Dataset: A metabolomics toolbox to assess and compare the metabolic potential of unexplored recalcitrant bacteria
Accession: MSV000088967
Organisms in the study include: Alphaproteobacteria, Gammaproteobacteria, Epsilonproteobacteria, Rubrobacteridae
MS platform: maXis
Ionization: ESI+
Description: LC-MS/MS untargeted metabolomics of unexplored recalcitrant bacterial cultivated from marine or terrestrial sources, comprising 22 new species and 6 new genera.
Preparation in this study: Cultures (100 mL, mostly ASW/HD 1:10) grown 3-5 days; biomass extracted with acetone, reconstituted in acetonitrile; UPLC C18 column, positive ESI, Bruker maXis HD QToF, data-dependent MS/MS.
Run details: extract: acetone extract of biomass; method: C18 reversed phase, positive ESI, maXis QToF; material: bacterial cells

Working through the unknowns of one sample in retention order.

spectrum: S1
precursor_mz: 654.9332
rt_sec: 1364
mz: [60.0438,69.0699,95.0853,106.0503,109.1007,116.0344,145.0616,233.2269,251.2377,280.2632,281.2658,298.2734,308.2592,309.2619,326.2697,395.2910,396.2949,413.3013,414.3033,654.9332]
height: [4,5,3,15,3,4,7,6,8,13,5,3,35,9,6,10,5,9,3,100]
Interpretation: Low-mass fragments fit 116.0344 C4H6NO3+, 109.1007 C8H13+, 106.0503 C3H8NO3+, 95.0853 C7H11+, 69.0699 C5H9+, 60.0438 C2H6NO+. No formula scored well. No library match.

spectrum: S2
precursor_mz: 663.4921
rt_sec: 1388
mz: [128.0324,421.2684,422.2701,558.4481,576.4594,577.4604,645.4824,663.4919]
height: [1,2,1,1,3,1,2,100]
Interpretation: [M+Na]+ of C36H68N2O7; a weak lead is Topostin D (D640), CCCCCCCCCCCCCC(CC(=O)NCC(=O)NC(CO)C(=O)O)OC(=O)CCCCCCCCCCCC(C)C or something close to it. Class: Carboxylic acids and derivatives.
Peak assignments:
663.4919: precursor
645.4824: C36H66N2NaO6+ loss of H2O
558.4481: C33H61NNaO4+
421.2684: C21H38N2NaO5+
128.0324: C3H7NNaO3+
Candidates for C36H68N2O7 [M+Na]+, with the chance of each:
CC(C)CCCCCCCCCCCC(=O)OC(CCCCCCCCCCC(C)C)CC(=O)NCC(=O)NC(CO)C(=O)O: 0.30
Topostin D (D640), CCCCCCCCCCCCCC(CC(=O)NCC(=O)NC(CO)C(=O)O)OC(=O)CCCCCCCCCCCC(C)C: 0.11
NAGlySer 15:0/16:0, CCCCCCCCCCCCCCC(=O)OC(CCCCCCCC)CCCCCCC(=O)NCC(=O)NC(CO)C(=O)O: 0.04
CC(C)CCCCCCCCCCCC(CC(=O)NCC(=O)NC(CO)C(=O)O)OC(=O)CCCCCCCCCCC(C)C (in silico): 0.03
other: 0.52

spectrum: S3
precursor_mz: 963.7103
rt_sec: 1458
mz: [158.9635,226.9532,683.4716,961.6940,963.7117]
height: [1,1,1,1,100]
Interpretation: Tentative composition C54H100NaO12+. A better scan would help confirm this.

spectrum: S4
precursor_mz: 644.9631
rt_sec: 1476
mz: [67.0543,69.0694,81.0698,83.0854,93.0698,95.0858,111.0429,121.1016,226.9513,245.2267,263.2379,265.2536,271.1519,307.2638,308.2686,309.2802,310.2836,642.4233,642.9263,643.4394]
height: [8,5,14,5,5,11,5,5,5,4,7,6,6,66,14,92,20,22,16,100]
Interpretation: Low-mass fragments fit 121.1016 C9H13+, 95.0858 C7H11+, 93.0698 C7H9+, 81.0698 C6H9+, 67.0543 C5H7+. No formula scored well. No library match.

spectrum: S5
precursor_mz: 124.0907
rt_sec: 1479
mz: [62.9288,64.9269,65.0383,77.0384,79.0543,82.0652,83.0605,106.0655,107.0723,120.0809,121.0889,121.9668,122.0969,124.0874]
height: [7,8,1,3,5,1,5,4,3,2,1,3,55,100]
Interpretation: No formula scored well. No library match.

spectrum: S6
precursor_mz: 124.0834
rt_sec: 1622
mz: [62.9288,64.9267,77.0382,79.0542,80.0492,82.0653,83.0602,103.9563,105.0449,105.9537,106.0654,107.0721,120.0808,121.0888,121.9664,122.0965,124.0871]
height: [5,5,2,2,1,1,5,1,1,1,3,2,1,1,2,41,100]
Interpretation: No formula scored well. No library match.

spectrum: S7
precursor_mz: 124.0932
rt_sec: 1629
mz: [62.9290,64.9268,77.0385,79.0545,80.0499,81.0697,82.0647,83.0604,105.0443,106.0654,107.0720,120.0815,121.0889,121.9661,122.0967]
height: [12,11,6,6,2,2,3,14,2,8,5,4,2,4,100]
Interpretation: No formula scored well. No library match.

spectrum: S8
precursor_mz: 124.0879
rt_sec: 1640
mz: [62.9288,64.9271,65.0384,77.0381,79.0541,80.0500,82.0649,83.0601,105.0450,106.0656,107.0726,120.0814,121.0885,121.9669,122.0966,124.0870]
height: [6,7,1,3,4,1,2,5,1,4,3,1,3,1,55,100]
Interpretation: Tentative composition C6H10N3+.
